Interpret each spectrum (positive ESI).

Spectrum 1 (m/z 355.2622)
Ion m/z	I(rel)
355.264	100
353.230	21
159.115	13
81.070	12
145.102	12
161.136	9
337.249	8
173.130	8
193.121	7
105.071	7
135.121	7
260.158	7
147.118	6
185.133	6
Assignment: Tentative composition C24H35O2+. Elutes at 4.7 min.

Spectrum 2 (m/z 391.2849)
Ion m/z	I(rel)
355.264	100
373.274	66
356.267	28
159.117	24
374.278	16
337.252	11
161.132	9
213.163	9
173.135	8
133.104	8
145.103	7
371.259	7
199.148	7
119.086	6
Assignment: Composition C24H39O4+; not identified further. This scan alone may not settle the call. Confidence 0.98. Elutes at 4.7 min.
Assigned peaks: 119.086 C9H11+; 159.117 C12H15+; 355.264 C24H35O2+ (2 H2O lost); 373.274 C24H37O3+ (H2O lost)

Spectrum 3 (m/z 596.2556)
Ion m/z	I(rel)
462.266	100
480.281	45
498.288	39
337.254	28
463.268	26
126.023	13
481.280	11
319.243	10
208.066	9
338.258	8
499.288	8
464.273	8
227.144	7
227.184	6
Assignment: [M+H]+ of C26H45NO10S2; a weak lead is 3-Sulfocholyltaurine, CC(CCC(=O)NCCS(=O)(=O)O)C1CCC2C3C(O)CC4CC(OS(=O)(=O)O)CCC4(C)C3CC(O)C12C or something close to it. Confidence 0.52. Elutes at 4.7 min.
Structure candidates for C26H45NO10S2 [M+H]+, most likely first: 3-Sulfocholyltaurine, CC(CCC(=O)NCCS(=O)(=O)O)C1CCC2C3C(O)CC4CC(OS(=O)(=O)O)CCC4(C)C3CC(O)C12C 0.32; CC(CCC(=O)NCCS(=O)(=O)O)C1CCC2C3C(OS(=O)(=O)O)CC4CC(O)CCC4(C)C3CC(O)C12C 0.07; CC(CCC(=O)NCCS(=O)(=O)O)C1CCC2C3C(OS(=O)(=O)O)C(O)C4CC(O)CCC4(C)C3CCC12C 0.03; none of these 0.58
Assigned peaks: 126.023 C2H8NO3S+; 227.144 C16H19O+; 227.184 C14H27S+; 319.243 C24H31+; 337.254 C24H33O+; 480.281 C22H42NO10+; 481.280 C26H41O8+

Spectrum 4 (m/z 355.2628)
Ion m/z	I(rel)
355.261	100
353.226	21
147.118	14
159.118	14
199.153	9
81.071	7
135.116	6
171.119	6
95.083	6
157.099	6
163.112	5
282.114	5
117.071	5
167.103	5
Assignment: Low-mass fragments fit 159.118 C12H15+, 147.118 C11H15+, 117.071 C9H9+, 81.071 C6H9+. Elutes at 4.7 min.

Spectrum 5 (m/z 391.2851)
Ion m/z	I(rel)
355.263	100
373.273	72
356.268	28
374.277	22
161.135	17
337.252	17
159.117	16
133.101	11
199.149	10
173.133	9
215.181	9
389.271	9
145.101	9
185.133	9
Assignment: [M+H-H2O]+ of C24H40O5; a weak lead is cholic acid, CC(CCC(=O)O)C1CCC2C3C(O)CC4CC(O)CCC4(C)C3CC(O)C12C or something close to it. Elutes at 4.8 min.

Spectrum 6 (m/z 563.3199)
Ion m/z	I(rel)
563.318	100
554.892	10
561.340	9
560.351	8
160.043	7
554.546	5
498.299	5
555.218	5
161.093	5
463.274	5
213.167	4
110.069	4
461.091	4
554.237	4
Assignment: Tentative composition C29H48NaO9+. Another ion of the same compound would help confirm this. Elutes at 4.8 min.

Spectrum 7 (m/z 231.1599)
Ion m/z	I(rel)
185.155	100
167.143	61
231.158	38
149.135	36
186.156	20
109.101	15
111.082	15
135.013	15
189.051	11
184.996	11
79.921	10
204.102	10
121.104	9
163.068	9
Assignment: Ion C12H23O4+, likely [M+H]+ of C12H22O4; structure open. Confidence 0.87. Elutes at 4.8 min.
Assigned peaks: 109.101 C8H13+; 111.082 C7H11O+; 167.143 C11H19O+ (CH2O2 + H2O lost); 185.155 C11H21O2+ (CH2O2 lost); 231.158 precursor

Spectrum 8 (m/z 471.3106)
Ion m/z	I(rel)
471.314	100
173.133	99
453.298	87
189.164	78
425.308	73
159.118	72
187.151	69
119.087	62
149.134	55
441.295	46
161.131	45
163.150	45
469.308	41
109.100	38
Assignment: Composition C29H43O5+; not identified further. Elutes at 4.8 min.

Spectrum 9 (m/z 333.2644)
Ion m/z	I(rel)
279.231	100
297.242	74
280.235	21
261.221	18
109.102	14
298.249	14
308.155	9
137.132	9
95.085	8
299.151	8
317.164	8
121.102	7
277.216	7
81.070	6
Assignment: Tentative composition C18H37O5+. This scan alone may not settle the call. Elutes at 4.8 min.

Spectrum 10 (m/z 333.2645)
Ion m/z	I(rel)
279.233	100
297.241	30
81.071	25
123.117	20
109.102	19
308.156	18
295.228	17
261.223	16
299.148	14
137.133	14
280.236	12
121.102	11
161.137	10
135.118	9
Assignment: Ion C18H37O5+, likely [M+H]+ of C18H36O5; structure open. Confidence 0.81. Elutes at 4.8 min.
Assigned peaks: 81.071 C6H9+; 109.102 C8H13+; 121.102 C9H13+; 123.117 C9H15+; 135.118 C10H15+; 137.133 C10H17+; 261.223 C18H29O+ (H8O4 lost); 279.233 C18H31O2+ (3 H2O lost)

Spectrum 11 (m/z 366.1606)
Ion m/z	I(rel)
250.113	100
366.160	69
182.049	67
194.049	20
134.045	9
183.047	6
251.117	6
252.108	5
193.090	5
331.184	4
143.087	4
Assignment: Ion C16H24N5O3S+, likely [M+H]+ of C16H23N5O3S; structure open. Confidence 0.89. Elutes at 4.8 min.
Structure candidates for C16H23N5O3S [M+H]+, most likely first: CSc1nc(NCC=C(C)C)c2ncn(C3CC(O)C(CO)O3)c2n1 (in silico) 0.19; none of these 0.81
Assigned peaks: 143.087 C11H11+; 182.049 C11H6N2O+•; 183.047 C9H11O2S+; 193.090 C8H17O3S+; 194.049 C7H8N5S+; 250.113 C11H16N5S+; 366.160 precursor

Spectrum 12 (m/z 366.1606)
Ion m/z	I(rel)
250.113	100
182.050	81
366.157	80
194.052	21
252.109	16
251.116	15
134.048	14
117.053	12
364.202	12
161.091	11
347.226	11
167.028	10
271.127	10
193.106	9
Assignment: Unknown. Elutes at 4.9 min.

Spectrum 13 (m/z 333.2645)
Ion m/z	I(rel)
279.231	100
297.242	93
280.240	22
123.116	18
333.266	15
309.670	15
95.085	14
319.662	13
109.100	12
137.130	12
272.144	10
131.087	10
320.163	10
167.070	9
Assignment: Tentative composition C18H37O5+. Elutes at 4.9 min.

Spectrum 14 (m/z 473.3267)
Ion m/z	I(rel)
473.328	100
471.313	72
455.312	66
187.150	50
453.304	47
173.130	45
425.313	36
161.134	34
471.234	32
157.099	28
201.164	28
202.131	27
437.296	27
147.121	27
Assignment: Composition C29H45O5+; not identified further. Some main peaks are unassigned, so the spectrum may be mixed. Elutes at 4.9 min.

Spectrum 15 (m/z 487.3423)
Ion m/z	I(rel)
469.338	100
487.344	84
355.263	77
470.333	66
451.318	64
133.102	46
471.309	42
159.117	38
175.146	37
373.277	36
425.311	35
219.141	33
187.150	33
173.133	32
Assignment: Composition C30H47O5+; not identified further. Elutes at 4.9 min.

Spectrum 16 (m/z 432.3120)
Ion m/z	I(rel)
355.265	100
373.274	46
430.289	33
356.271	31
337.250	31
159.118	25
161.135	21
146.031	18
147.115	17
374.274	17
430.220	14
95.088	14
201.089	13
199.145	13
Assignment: Composition C26H42NO4+; not identified further. Elutes at 4.9 min.

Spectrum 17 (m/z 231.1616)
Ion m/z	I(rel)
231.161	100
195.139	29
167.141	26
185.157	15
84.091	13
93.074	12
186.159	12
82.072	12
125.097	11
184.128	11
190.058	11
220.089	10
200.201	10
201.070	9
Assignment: Mass differences fit CH2O2 to 185.157. Low-mass fragments fit 125.097 C8H13O+. Elutes at 4.9 min.

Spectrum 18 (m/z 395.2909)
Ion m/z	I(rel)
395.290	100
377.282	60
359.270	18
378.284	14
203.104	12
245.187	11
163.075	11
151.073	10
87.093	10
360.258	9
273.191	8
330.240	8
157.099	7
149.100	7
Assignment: Mass differences fit H2O to 377.282, 2 H2O to 359.270. Candidate ion formulas, none certain: C22H39N2O4+ (score 0.92, explains 41%). The first would be C22H38N2O4 as [M+H]+. Assuming C22H39N2O4+: fragment formulas: 377.282 C22H37N2O3+, 359.270 C22H35N2O2+, 245.187 C12H25N2O3+, 203.104 C8H15N2O4+. Elutes at 4.9 min.

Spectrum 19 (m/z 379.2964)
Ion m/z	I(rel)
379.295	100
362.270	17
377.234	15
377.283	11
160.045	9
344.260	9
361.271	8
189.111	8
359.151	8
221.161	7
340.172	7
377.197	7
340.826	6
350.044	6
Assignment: Tentative composition C22H39N2O3+. Elutes at 5.0 min.

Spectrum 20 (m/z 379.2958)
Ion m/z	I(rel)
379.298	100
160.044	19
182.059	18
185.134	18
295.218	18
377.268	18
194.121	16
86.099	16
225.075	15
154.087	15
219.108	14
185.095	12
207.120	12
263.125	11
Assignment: Tentative composition C22H39N2O3+. This scan alone may not settle the call. Elutes at 5.0 min.

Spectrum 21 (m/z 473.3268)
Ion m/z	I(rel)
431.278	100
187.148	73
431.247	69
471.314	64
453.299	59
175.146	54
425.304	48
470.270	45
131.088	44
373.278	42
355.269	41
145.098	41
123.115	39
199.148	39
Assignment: Tentative composition C29H45O5+. Some main peaks are unassigned, so the spectrum may be mixed. Elutes at 5.0 min.

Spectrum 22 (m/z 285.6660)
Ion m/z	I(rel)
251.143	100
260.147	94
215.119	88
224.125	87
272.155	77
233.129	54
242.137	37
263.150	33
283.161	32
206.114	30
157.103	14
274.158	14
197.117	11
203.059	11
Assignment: No confident match or formula. Elutes at 5.0 min.

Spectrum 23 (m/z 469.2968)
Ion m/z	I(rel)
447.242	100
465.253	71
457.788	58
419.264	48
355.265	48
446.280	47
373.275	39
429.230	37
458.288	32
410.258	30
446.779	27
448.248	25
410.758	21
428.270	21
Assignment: No confident match or formula. Elutes at 5.0 min.

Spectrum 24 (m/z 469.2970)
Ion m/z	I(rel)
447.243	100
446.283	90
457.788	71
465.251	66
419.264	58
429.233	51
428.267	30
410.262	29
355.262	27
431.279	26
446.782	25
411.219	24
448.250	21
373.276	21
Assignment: Unassigned. Elutes at 5.0 min.

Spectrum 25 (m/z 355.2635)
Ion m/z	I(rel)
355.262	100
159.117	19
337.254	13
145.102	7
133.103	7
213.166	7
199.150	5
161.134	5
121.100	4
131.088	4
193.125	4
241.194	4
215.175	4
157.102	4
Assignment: Mass differences fit H2O to 337.254. Candidate ion formulas, none certain: C24H35O2+ (score 0.93, explains 56%). Assuming C24H35O2+: fragments: 337.254 C24H33O+, 213.166 C16H21+, 199.150 C15H19+, 161.134 C12H17+, 159.117 C12H15+, 157.102 C12H13+, 145.102 C11H13+. Elutes at 5.0 min.

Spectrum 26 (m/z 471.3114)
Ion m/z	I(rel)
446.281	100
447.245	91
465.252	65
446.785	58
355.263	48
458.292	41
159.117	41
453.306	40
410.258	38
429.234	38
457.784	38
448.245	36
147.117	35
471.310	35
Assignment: Tentative composition C29H43O5+. Some main peaks are unassigned, so the spectrum may be mixed. Elutes at 5.0 min.

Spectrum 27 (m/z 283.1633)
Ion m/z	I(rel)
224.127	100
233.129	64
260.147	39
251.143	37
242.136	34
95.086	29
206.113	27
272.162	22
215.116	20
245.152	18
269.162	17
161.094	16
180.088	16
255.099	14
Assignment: Tentative composition C12H24N2NaO4+. Some main peaks are unassigned, so the spectrum may be mixed. Elutes at 5.1 min.

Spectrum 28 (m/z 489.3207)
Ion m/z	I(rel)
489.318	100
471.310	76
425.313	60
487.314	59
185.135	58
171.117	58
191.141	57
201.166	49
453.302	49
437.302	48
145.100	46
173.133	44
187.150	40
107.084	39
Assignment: Mass differences fit H2O to 471.310, 2 H2O to 453.302. Low-mass fragments fit 173.133 C13H17+, 171.117 C13H15+. Elutes at 5.1 min.

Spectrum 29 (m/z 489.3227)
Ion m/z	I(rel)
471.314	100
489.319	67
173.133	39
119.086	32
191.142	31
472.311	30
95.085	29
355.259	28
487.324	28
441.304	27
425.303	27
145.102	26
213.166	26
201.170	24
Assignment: Mass differences fit H2O to 471.314. Low-mass fragments fit 173.133 C13H17+, 145.102 C11H13+, 119.086 C9H11+, 95.085 C7H11+. Elutes at 5.1 min.

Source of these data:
Organism or sample type: Mus musculus
Instrument: maXis
Study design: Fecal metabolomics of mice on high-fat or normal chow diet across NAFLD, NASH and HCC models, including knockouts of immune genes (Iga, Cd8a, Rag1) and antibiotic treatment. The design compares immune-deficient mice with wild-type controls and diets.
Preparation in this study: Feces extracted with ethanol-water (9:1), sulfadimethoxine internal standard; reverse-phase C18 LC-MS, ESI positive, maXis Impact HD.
Health: FVB none
Strain: FVB
Method: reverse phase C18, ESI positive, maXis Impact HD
Extract: ethanol-water (9:1)
Material: feces
Treatment: normal chow diet
Time: 5 months
Antibiotics: none
Dataset: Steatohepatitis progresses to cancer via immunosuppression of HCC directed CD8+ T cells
